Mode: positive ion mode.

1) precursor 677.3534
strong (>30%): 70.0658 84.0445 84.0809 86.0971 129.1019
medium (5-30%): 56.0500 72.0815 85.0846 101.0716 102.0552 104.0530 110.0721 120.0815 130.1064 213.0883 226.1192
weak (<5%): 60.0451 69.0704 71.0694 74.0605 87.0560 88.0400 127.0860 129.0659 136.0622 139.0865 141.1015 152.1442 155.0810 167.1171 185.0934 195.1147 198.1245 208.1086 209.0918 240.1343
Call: Fragments with one fitting formula: 120.0815 C8H10N+, 110.0721 C5H8N3+, 102.0552 C4H8NO2+, 101.0716 C4H9N2O+, 86.0971 C5H12N+, 84.0809 C5H10N+, 84.0445 C4H6NO+, 72.0815 C4H10N+, 70.0658 C4H8N+, 56.0500 C3H6N+. Commonly read as 86.0971 (leucine or isoleucine immonium), 84.0809 (lysine or pipecolate immonium), 84.0445 (glutamate or glutamine fragment), though other structures fit.

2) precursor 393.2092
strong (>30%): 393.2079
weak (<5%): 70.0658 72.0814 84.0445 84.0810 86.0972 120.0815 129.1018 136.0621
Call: Tentative formulas, best first: C14H29N6O7+, score 0.37. Fragments with one fitting formula: 136.0621 C5H6N5+, 120.0815 C8H10N+, 86.0972 C5H12N+, 84.0810 C5H10N+, 84.0445 C4H6NO+, 72.0814 C4H10N+, 70.0658 C4H8N+. Commonly read as 136.0621 (protonated adenine), 120.0815 (phenylalanine immonium), 86.0972 (leucine or isoleucine immonium), though other structures fit.

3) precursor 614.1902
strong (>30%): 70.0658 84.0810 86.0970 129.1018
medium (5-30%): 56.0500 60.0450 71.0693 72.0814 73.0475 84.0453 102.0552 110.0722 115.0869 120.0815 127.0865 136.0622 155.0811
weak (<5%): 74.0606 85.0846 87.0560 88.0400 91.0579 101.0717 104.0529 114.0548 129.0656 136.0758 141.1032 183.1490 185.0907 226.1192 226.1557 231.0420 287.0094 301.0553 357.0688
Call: Fragments with one fitting formula: 136.0622 C5H6N5+, 120.0815 C8H10N+, 115.0869 C5H11N2O+, 102.0552 C4H8NO2+, 86.0970 C5H12N+, 84.0810 C5H10N+, 84.0453 C4H6NO+, 72.0814 C4H10N+, 70.0658 C4H8N+, 60.0450 C2H6NO+, 56.0500 C3H6N+. Commonly read as 136.0622 (protonated adenine), 86.0970 (leucine or isoleucine immonium), 84.0810 (lysine or pipecolate immonium), though other structures fit.

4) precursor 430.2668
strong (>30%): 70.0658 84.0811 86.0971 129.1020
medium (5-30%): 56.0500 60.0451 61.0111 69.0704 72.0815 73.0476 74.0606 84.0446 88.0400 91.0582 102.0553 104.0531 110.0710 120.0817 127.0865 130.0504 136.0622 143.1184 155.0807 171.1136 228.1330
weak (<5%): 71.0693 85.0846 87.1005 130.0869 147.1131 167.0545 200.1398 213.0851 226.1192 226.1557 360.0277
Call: Fragments with one fitting formula: 171.1136 C8H15N2O2+, 143.1184 C7H15N2O+, 136.0622 C5H6N5+, 130.0504 C5H8NO3+, 120.0817 C8H10N+, 102.0553 C4H8NO2+, 88.0400 C3H6NO2+, 86.0971 C5H12N+, 84.0811 C5H10N+, 84.0446 C4H6NO+, 74.0606 C3H8NO+, 72.0815 C4H10N+, 70.0658 C4H8N+, 69.0704 C5H9+, 60.0451 C2H6NO+, 56.0500 C3H6N+. Commonly read as 86.0971 (leucine or isoleucine immonium), 84.0811 (lysine or pipecolate immonium), 70.0658 (proline immonium), though other structures fit.

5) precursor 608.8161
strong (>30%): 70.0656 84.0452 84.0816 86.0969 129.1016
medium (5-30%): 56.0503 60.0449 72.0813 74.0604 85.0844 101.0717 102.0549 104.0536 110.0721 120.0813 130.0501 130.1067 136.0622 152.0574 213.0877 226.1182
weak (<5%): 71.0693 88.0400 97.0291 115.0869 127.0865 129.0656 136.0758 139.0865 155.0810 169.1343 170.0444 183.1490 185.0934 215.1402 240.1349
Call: Fragments with one fitting formula: 136.0622 C5H6N5+, 130.0501 C5H8NO3+, 120.0813 C8H10N+, 110.0721 C5H8N3+, 102.0549 C4H8NO2+, 101.0717 C4H9N2O+, 86.0969 C5H12N+, 84.0816 C5H10N+, 84.0452 C4H6NO+, 74.0604 C3H8NO+, 72.0813 C4H10N+, 70.0656 C4H8N+, 60.0449 C2H6NO+, 56.0503 C3H6N+. Commonly read as 86.0969 (leucine or isoleucine immonium), 84.0816 (lysine or pipecolate immonium), 84.0452 (glutamate or glutamine fragment), though other structures fit.

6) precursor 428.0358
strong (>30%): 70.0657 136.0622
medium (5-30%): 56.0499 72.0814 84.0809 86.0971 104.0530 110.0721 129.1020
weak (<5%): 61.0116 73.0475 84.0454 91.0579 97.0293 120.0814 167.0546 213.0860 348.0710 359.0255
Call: Likely Adenosine 5'-diphosphate, Nc1ncnc2c1ncn2C1OC(COP(=O)(O)OP(=O)(O)O)C(O)C1O or a close isomer (C10H15N5O10P2, [M+H]+). Likely class: Purine nucleotides. (p = 0.73).
Annotated peaks: m/z 56.0499 C3H6N+ | m/z 70.0657 C4H8N+ | m/z 72.0814 C4H10N+ | m/z 84.0809 C5H10N+ | m/z 86.0971 C5H12N+ | m/z 97.0293 C5H5O2+ | m/z 110.0721 C5H8N3+ | m/z 129.1020 C6H13N2O+ | m/z 136.0622 C5H6N5+
Structure candidates for C10H15N5O10P2 [M+H]+, most likely first: Adenosine 5'-diphosphate, Nc1ncnc2c1ncn2C1OC(COP(=O)(O)OP(=O)(O)O)C(O)C1O: 35% | Adenosine 3',5'-diphosphate, Nc1ncnc2c1ncn2C1OC(COP(=O)(O)O)C(OP(=O)(O)O)C1O: 6% | not listed: 59%

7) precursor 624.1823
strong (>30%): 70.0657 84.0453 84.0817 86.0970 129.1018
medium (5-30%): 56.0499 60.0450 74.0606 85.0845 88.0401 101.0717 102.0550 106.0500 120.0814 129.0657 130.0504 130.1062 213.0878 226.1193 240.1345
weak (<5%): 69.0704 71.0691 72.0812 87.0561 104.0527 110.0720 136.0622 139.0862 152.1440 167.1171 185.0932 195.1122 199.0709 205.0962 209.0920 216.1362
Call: Fragments with one fitting formula: 130.0504 C5H8NO3+, 120.0814 C8H10N+, 106.0500 C3H8NO3+, 102.0550 C4H8NO2+, 101.0717 C4H9N2O+, 88.0401 C3H6NO2+, 86.0970 C5H12N+, 84.0817 C5H10N+, 84.0453 C4H6NO+, 74.0606 C3H8NO+, 70.0657 C4H8N+, 60.0450 C2H6NO+, 56.0499 C3H6N+. Commonly read as 86.0970 (leucine or isoleucine immonium), 84.0817 (lysine or pipecolate immonium), 84.0453 (glutamate or glutamine fragment), though other structures fit.

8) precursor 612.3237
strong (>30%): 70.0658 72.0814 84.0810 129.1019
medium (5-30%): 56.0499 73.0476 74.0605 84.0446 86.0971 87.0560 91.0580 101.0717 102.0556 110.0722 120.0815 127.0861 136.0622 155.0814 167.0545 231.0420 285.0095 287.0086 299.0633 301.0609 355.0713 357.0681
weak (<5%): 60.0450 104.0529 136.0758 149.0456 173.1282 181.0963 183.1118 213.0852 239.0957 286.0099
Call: Tentative formulas, best first: C28H46N5O10+, score 0.12. Fragments with one fitting formula: 136.0622 C5H6N5+, 120.0815 C8H10N+, 102.0556 C4H8NO2+, 101.0717 C4H9N2O+, 87.0560 C3H7N2O+, 86.0971 C5H12N+, 84.0810 C5H10N+, 84.0446 C4H6NO+, 74.0605 C3H8NO+, 72.0814 C4H10N+, 70.0658 C4H8N+, 56.0499 C3H6N+. Commonly read as 120.0815 (phenylalanine immonium), 86.0971 (leucine or isoleucine immonium), 84.0810 (lysine or pipecolate immonium), though other structures fit.

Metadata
Study organism: Rattus norvegicus
Instrument: Thermo Q Exactive HF-X Orbitrap
Method: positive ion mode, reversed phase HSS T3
Run details: chromatography: Reversed phase; ACQUITY UPLC HSS T3 (100 x 2.1mm,1.8um); material: Rat H9C2 cell line
Data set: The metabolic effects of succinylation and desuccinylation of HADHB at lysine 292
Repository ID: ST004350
